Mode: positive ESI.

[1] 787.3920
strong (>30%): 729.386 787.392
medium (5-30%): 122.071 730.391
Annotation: Tentatively COC(=O)COCCOCCOCCOCCOCCOCCOCCOCCOCCOCCOCCOCCOCCOCCOCC(=O)O (C33H64O19, [M+Na]+). This ion alone may not settle the call. tR 9.3 min.
Peak formulas, by exact mass: 729.386 C31H62NaO17+; 787.392 C33H64NaO19+ precursor

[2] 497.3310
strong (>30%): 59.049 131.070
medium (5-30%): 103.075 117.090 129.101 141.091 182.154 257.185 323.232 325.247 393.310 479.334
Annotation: Ion formula probably C24H49O10+. tR 13.0 min.
Ranked candidates for C24H48O10 [M+H]+: CC(O)COC(C)COC(C)COC(C)COC(C)COC(C)COC(C)COCCC(=O)O 0.15; CC(O)COC(C)COC(C)COC(C)COC(C)COC(C)COC(C)COC(C)C(=O)O (in silico) 0.06; CC(O)COC(C)COC(C)COC(C)C(=O)OC(C)COC(C)COC(C)COC(C)CO 0.05; other 0.74
Peak formulas, by exact mass: 59.049 C3H7O+; 103.075 C5H11O2+; 117.090 C6H13O2+; 131.070 C6H11O3+; 141.091 C8H13O2+

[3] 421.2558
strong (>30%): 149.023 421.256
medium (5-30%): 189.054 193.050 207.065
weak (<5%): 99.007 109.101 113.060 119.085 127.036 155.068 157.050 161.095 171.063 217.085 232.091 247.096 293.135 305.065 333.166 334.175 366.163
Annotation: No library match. Candidate ion formulas, none certain: C22H38NaO6+ 0.13. Low-mass fragments fit 113.060 C6H9O2+, 99.007 C4H3O3+. tR 14.4 min.

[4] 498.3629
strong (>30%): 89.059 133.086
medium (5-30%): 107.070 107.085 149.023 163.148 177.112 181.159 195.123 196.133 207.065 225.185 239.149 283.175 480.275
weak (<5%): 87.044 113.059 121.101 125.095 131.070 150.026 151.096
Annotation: Ion formula probably C24H52NO9+. tR 14.4 min.
Peak formulas, by exact mass: 89.059 C4H9O2+; 107.070 C4H11O3+; 107.085 C8H11+; 121.101 C9H13+; 131.070 C6H11O3+; 133.086 C6H13O3+; 149.023 C8H5O3+; 151.096 C6H15O4+; 163.148 C12H19+; 177.112 C8H17O4+; 181.159 C12H21O+; 195.123 C8H19O5+; 196.133 C11H18NO2+; 207.065 C11H11O4+; 225.185 C14H25O2+; 239.149 C10H23O6+; 283.175 C12H27O7+

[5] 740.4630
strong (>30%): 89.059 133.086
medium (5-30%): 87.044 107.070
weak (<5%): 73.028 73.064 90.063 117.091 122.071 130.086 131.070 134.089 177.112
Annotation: [M+NH4]+ of C32H66O17, probably HO-PEG16-OH, OCCOCCOCCOCCOCCOCCOCCOCCOCCOCCOCCOCCOCCOCCOCCOCCO. tR 7.3 min.
Ranked candidates for C32H66O17 [M+NH4]+: HO-PEG16-OH, OCCOCCOCCOCCOCCOCCOCCOCCOCCOCCOCCOCCOCCOCCOCCOCCO 0.84; other 0.16
Peak formulas, by exact mass: 87.044 C4H7O2+; 89.059 C4H9O2+ (piece *CCOCCO); 107.070 C4H11O3+ (piece *OCCOCCO); 131.070 C6H11O3+; 133.086 C6H13O3+ (piece *CCOCCOCCO); 177.112 C8H17O4+ (piece *CCOCCOCCOCCO)

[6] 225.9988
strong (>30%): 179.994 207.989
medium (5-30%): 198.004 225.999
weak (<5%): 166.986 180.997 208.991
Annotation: [M+H]+ of C9H7NO2S2, probably 2-(1,3-benzothiazol-2-ylsulfanyl)acetic acid, O=C(O)CSc1nc2ccccc2s1. tR 10.4 min.
Ranked candidates for C9H7NO2S2 [M+H]+: 2-(1,3-benzothiazol-2-ylsulfanyl)acetic acid, O=C(O)CSc1nc2ccccc2s1 0.79; other 0.21
Peak formulas, by exact mass: 179.994 C8H6NS2+; 198.004 C8H8NOS2+; 207.989 C9H6NOS2+; 225.999 C9H8NO2S2+ precursor

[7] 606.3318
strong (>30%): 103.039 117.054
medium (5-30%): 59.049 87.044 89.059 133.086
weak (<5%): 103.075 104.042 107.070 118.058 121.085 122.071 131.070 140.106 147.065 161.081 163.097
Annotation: [M+NH4]+ of C25H48O15, probably COC(=O)COCCOCCOCCOCCOCCOCCOCCOCCOCCOCCOCC(=O)O. tR 8.2 min.
Ranked candidates for C25H48O15 [M+NH4]+: COC(=O)COCCOCCOCCOCCOCCOCCOCCOCCOCCOCCOCC(=O)O 0.71; other 0.29
Peak formulas, by exact mass: 59.049 C3H7O+; 87.044 C4H7O2+; 89.059 C4H9O2+; 103.039 C4H7O3+; 117.054 C5H9O3+ (piece *CCOCC(=O)OC); 133.086 C6H13O3+; 161.081 C7H13O4+ (piece *CCOCCOCC(=O)OC)

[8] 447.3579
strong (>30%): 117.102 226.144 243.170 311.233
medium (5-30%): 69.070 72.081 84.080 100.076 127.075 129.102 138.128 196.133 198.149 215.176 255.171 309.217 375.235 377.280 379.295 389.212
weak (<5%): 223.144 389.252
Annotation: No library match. Candidate ion formulas, none certain: C27H47N2O3+ 0.65. Top candidate: [M+H]+ of C27H46N2O3. If C27H47N2O3+: assigned ions: 379.295 C22H39N2O3+, 377.280 C22H37N2O3+, 311.233 C17H31N2O3+, 309.217 C17H29N2O3+, 243.170 C12H23N2O3+, 226.144 C12H20NO3+, 223.144 C12H19N2O2+, 215.176 C11H23N2O2+, 198.149 C11H20NO2+, 196.133 C11H18NO2+, 138.128 C9H16N+, 129.102 C6H13N2O+, 127.075 C7H11O2+, 117.102 C5H13N2O+, 100.076 C5H10NO+, 84.080 C5H10N+, 72.081 C4H10N+, 69.070 C5H9+. Losses from the precursor: C5H8 to 379.295. tR 10.5 min.

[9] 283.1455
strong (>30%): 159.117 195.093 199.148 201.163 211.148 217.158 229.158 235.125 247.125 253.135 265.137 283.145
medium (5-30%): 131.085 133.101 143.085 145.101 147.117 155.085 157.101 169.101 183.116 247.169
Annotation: Ion formula probably C16H24ClO2+. tR 13.7 min.
Peak formulas, by exact mass: 131.085 C10H11+; 133.101 C10H13+; 143.085 C11H11+; 145.101 C11H13+; 147.117 C11H15+; 155.085 C12H11+; 159.117 C12H15+; 169.101 C13H13+; 183.116 C14H15+; 195.093 C12H16Cl+; 199.148 C15H19+; 201.163 C15H21+; 211.148 C16H19+; 217.158 C15H21O+; 229.158 C16H21O+; 235.125 C15H20Cl+; 247.125 C16H20Cl+; 247.169 C16H23O2+; 253.135 C15H22ClO+; 283.145 C16H24ClO2+ precursor

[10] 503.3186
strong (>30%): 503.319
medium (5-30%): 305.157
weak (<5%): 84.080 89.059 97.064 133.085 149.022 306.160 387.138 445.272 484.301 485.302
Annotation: Likely formula C24H48O9 ([M+Na]+, ion C24H48NaO9+). This ion alone may not settle the call. tR 13.8 min.
Peak formulas, by exact mass: 89.059 C4H9O2+; 305.157 C12H26NaO7+; 503.319 C24H48NaO9+ precursor

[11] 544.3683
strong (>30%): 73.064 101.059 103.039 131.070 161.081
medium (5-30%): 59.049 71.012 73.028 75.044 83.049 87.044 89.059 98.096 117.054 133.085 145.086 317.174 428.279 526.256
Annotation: Ion formula probably C25H54NO11+. tR 12.8 min.
Peak formulas, by exact mass: 59.049 C3H7O+; 71.012 C3H3O2+; 73.028 C3H5O2+; 73.064 C4H9O+; 75.044 C3H7O2+; 83.049 C5H7O+; 87.044 C4H7O2+; 89.059 C4H9O2+; 101.059 C5H9O2+; 103.039 C4H7O3+; 117.054 C5H9O3+; 131.070 C6H11O3+; 133.085 C6H13O3+; 145.086 C7H13O3+; 161.081 C7H13O4+

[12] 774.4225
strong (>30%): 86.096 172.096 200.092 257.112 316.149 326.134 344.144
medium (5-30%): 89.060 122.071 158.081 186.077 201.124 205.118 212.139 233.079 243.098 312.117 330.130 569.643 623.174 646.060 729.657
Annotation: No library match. No formula scored well. Low-mass fragments fit 172.096 C8H14NO3+, 158.081 C7H12NO3+, 122.071 C6H8N3+, 89.060 C4H9O2+, 86.096 C5H12N+. Often a marker: 86.096 (leucine or isoleucine immonium); isomers are possible. tR 11.2 min.

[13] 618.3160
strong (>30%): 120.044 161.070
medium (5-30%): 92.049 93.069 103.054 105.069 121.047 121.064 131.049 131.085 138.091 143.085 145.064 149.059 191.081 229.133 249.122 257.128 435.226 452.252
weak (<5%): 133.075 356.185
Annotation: Likely formula C35H43N3O7 ([M+H]+, ion C35H44N3O7+). tR 10.7 min.
Peak formulas, by exact mass: 92.049 C6H6N+; 93.069 C7H9+; 103.054 C8H7+; 105.069 C8H9+; 120.044 C7H6NO+; 121.064 C8H9O+; 131.049 C9H7O+; 131.085 C10H11+; 133.075 C8H9N2+; 138.091 C8H12NO+; 143.085 C11H11+; 145.064 C10H9O+; 149.059 C9H9O2+; 161.070 C9H9N2O+; 191.081 C10H11N2O2+; 229.133 C14H17N2O+; 249.122 C13H17N2O3+; 257.128 C15H17N2O2+; 356.185 C21H26NO4+; 435.226 C26H31N2O4+; 452.252 C26H34N3O4+

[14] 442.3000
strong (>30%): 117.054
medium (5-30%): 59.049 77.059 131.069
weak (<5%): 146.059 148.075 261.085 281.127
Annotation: Likely formula C20H40O9 ([M+NH4]+, ion C20H44NO9+). tR 10.6 min.
Ranked candidates for C20H40O9 [M+NH4]+: CCC(C)COCCOCCOCCOCCOCCOCCOCC(=O)OC 0.29; COCCOCCOCCOCCOCCOCCOCCC(=O)OC(C)(C)C 0.24; CCCCCOCCOCCOCCOCCOCCOCCOCC(=O)OC 0.05; other 0.42
Peak formulas, by exact mass: 59.049 C3H7O+; 77.059 C3H9O2+; 117.054 C5H9O3+; 131.069 C6H11O3+

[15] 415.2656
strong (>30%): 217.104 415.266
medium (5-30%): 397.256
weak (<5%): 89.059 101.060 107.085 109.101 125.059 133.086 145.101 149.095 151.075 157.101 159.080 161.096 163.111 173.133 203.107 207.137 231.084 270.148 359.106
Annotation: Likely formula C20H40O7 ([M+Na]+, ion C20H40NaO7+). tR 14.1 min.
Peak formulas, by exact mass: 89.059 C4H9O2+; 133.086 C6H13O3+; 217.104 C8H18NaO5+; 231.084 C8H16NaO6+; 397.256 C20H38NaO6+; 415.266 C20H40NaO7+ precursor

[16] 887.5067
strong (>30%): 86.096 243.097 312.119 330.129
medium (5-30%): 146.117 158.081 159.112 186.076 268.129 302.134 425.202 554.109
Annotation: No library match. No formula scored well. Low-mass fragments fit 159.112 C7H15N2O2+, 158.081 C7H12NO3+, 146.117 C7H16NO2+, 86.096 C5H12N+. Often a marker: 86.096 (leucine or isoleucine immonium); isomers are possible. tR 13.7 min.

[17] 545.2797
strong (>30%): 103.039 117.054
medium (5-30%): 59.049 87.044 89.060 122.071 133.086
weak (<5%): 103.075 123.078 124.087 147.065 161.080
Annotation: Tentatively COC(=O)COCCOCCOCCOCCOCCOCCOCCOCCOCCOCC(=O)O (C23H44O14, [M+H]+). tR 7.9 min.
Ranked candidates for C23H44O14 [M+H]+: COC(=O)COCCOCCOCCOCCOCCOCCOCCOCCOCCOCC(=O)O 0.63; other 0.37
Peak formulas, by exact mass: 59.049 C3H7O+; 87.044 C4H7O2+; 89.060 C4H9O2+; 103.039 C4H7O3+; 103.075 C5H11O2+; 117.054 C5H9O3+; 133.086 C6H13O3+

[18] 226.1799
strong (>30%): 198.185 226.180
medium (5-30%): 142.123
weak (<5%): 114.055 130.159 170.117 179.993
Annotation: [M+H-H2O]+ of C13H25NO3; a weak lead is 5-(dibutylamino)-5-oxopentanoic acid, CCCCN(CCCC)C(=O)CCCC(=O)O or something close to it. tR 12.8 min.
Ranked candidates for C13H25NO3 [M+H-H2O]+: 5-(dibutylamino)-5-oxopentanoic acid, CCCCN(CCCC)C(=O)CCCC(=O)O 0.36; 5-[bis(2-methylpropyl)amino]-5-oxopentanoic acid, CC(C)CN(CC(C)C)C(=O)CCCC(=O)O 0.06; other 0.58
Peak formulas, by exact mass: 142.123 C8H16NO+; 170.117 C9H16NO2+; 198.185 C12H24NO+; 226.180 C13H24NO2+ precursor

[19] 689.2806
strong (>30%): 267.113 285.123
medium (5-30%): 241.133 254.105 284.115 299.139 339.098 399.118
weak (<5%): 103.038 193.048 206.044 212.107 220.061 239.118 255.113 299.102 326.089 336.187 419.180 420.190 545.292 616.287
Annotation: Ion formula probably C36H41N4O10+. tR 14.5 min.
Peak formulas, by exact mass: 206.044 C10H8NO4+; 212.107 C14H14NO+; 239.118 C15H15N2O+; 241.133 C15H17N2O+; 254.105 C15H14N2O2+•; 267.113 C16H15N2O2+; 284.115 C16H16N2O3+•; 285.123 C16H17N2O3+; 299.139 C17H19N2O3+; 339.098 C18H15N2O5+; 399.118 C20H19N2O7+

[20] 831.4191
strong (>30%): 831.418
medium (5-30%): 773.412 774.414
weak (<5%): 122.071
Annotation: Likely formula C35H68O20 ([M+Na]+, ion C35H68NaO20+). This ion alone may not settle the call. tR 9.6 min.
Peak formulas, by exact mass: 773.412 C33H66NaO18+; 831.418 C35H68NaO20+ precursor

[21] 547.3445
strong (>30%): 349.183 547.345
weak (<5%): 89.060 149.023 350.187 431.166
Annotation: Likely formula C26H52O10 ([M+Na]+, ion C26H52NaO10+). This ion alone may not settle the call. tR 13.9 min.
Peak formulas, by exact mass: 89.060 C4H9O2+; 149.023 C8H5O3+; 349.183 C14H30NaO8+; 547.345 C26H52NaO10+ precursor

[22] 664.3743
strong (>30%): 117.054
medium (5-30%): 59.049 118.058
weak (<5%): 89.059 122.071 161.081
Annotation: Ion formula probably C28H58NO16+. tR 9.7 min.
Ranked candidates for C28H54O16 [M+NH4]+: O=C(O)CCOCCOCCOCCOCCOCCOCCOCCOCCOCCOCCOCCOCCC(=O)O 0.11; COC(=O)COCCOCCOCCOCCOCCOCCOCCOCCOCCOCCOCCOCC(=O)OC 0.03; other 0.86
Peak formulas, by exact mass: 59.049 C3H7O+; 117.054 C5H9O3+; 161.081 C7H13O4+

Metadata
Source given for the study: environmental samples
Mass spectrometer: Q Exactive
Preparation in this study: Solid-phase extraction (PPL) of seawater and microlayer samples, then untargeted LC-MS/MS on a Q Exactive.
Material: dissolved organic matter
Setting: seaspray mesocosm
Extract: solid-phase extraction (PPL)
Data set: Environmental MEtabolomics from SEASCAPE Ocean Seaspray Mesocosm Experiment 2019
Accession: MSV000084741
